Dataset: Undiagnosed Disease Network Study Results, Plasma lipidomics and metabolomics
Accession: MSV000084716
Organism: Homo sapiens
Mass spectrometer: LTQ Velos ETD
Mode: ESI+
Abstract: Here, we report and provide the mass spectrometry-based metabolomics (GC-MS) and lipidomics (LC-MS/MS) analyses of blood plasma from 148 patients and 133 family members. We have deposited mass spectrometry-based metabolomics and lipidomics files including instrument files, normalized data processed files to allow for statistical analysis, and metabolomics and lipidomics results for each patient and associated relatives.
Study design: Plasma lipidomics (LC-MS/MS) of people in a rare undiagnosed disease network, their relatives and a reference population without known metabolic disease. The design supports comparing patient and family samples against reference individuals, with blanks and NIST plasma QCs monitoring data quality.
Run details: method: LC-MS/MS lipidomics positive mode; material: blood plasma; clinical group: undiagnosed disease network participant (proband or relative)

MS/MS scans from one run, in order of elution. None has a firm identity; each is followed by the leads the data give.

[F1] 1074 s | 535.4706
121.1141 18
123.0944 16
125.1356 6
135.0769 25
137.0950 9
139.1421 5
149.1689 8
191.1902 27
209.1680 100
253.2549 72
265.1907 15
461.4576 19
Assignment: Ion formula C34H63O4+; adduct and structure open. A better scan would help confirm this.

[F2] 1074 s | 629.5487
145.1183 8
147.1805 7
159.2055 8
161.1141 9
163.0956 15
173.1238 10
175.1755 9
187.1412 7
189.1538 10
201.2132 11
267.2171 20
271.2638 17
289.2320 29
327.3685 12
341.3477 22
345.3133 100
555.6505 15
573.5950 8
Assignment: Best ion formula, uncertain: C41H73O4+.

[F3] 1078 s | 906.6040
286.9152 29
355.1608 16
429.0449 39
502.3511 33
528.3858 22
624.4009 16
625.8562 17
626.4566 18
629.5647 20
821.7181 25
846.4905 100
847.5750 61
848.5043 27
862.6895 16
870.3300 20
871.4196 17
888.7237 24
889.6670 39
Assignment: Best ion formula, uncertain: C47H89NO13P+. This ion alone may not settle the call.

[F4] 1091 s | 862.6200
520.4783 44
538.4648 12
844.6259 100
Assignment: Best ion formula, uncertain: C46H88NO13+. A better scan would help confirm this. Some main peaks are unassigned, so the spectrum may be mixed.

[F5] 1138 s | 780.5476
146.9815 100 C2H5NaO4P+
184.0731 13
465.2356 10 C23H39NaO6P+
575.5032 47 C37H67O4+
597.4841 98
721.4755 31 C39H71NaO8P+ (C3H9N lost)
780.5567 11 precursor
Assignment: Ion C42H80NNaO8P+, likely [M+Na]+ of C42H80NO8P; structure open. Likely class: Glycerophospholipids. Estimated probability 0.83.

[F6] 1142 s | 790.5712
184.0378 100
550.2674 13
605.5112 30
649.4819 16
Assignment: Best ion formula, uncertain: C46H81NO7P+.

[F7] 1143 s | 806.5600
146.9817 60 C2H5NaO4P+
184.0732 9
601.5190 31 C39H69O4+
623.5009 100
624.5040 6
747.4929 49 C41H73NaO8P+ (C3H9N lost)
806.5663 25 precursor
Assignment: Best ion formula, uncertain: C44H82NNaO8P+. Estimated probability 0.74.

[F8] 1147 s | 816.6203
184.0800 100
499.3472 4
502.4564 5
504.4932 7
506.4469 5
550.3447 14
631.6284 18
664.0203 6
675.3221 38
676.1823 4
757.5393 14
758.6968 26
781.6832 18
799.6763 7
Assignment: Best ion formula, uncertain: C44H87N3O8P+. This ion alone may not settle the call.

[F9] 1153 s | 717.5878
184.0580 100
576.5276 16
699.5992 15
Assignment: Best ion formula, uncertain: C40H82N2O6P+. A better scan would help confirm this. Some main peaks are unassigned, so the spectrum may be mixed.

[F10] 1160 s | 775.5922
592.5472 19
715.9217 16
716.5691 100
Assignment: Probably PC 34:2, C42H80NO8P, as [M+NH4]+. A better scan would help confirm this. Estimated probability 0.76.

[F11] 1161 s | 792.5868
184.0395 100 C11H6NO2+
651.5198 13
732.5168 16
733.4954 9
Assignment: Best ion formula, uncertain: C46H83NO7P+. Estimated probability 0.82.

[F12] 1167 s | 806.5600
146.9817 42 C2H5NaO4P+
601.5192 24 C39H69O4+
623.5010 100
747.4929 57 C41H73NaO8P+ (C3H9N lost)
806.5663 32 precursor
Assignment: Probably PC 36:3, C44H82NO8P, as [M+Na]+. Estimated probability 0.83.

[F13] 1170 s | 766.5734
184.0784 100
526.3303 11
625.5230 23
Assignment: Best ion formula, uncertain: C44H81NO7P+. A better scan would help confirm this. Some main peaks are unassigned, so the spectrum may be mixed.

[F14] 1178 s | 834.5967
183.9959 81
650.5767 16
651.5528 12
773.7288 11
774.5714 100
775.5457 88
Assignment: Best ion formula, uncertain: C48H85NO8P+. A better scan would help confirm this.

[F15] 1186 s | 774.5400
184.0462 30
185.0652 6
385.2496 31 C21H38O4P+
390.2418 100 C26H32NO2+
756.5333 15 C45H75NO6P+ (H2O lost)
Assignment: Ion formula C45H77NO7P+; adduct and structure open. Likely class: Glycerophospholipids. A better scan would help confirm this. Estimated probability 0.95.

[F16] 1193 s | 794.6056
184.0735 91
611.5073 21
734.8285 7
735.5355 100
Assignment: Ion formula C46H85NO7P+; adduct and structure open. A better scan would help confirm this.

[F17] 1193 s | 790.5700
146.9816 13 C2H5NaO4P+
585.5236 15 C39H69O3+
607.5051 36
731.4979 100 C41H73NaO7P+ (C3H9N lost)
790.5706 19 precursor
Assignment: Ion C44H82NNaO7P+, likely [M+Na]+ of C44H82NO7P; structure open. Estimated probability 0.77.

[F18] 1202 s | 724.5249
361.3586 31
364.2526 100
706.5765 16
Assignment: Best ion formula, uncertain: C41H75NO7P+. Likely class: Glycerophospholipids. Estimated probability 0.82.

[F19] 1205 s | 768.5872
184.0435 100
502.3289 7 C26H49NO6P+
627.5463 25 C38H76O4P+
708.5381 25
709.5289 11
Assignment: Best ion formula, uncertain: C44H83NO7P+. Estimated probability 0.68.

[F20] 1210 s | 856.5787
146.9816 36 C2H5NaO4P+
651.5339 19 C43H71O4+
673.5153 100
797.5085 13 C45H75NaO8P+ (C3H9N lost)
Assignment: A weak lead: PC 40:6, C48H84NO8P, [M+Na]+. Estimated probability 0.61.

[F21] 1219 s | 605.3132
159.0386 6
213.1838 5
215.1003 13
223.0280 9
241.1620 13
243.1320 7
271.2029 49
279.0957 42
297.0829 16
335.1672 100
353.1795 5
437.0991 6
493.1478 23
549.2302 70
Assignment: Ion formula C33H51O6P2+; adduct and structure open. A better scan would help confirm this.

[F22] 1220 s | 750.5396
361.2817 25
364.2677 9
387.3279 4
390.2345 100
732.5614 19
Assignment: Probably PE 38:4, C43H78NO8P, as [M+H-H2O]+. Estimated probability 0.72.

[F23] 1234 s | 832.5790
146.9816 40 C2H5NaO4P+
341.3044 7 C21H41O3+
489.2366 5 C25H39NaO6P+
627.5340 15 C41H71O4+
649.5162 100
773.5081 15 C43H75NaO8P+ (C3H9N lost)
832.5815 4 precursor
Assignment: A weak lead: PC 38:4, C46H84NO8P, [M+Na]+. Estimated probability 0.50.

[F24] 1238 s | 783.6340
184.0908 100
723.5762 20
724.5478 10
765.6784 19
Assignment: Ion formula C45H88N2O6P+; adduct and structure open. A better scan would help confirm this. Some main peaks are unassigned, so the spectrum may be mixed.

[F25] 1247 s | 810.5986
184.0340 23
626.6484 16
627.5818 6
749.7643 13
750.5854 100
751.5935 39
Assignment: Ion formula C46H85NO8P+; adduct and structure open.
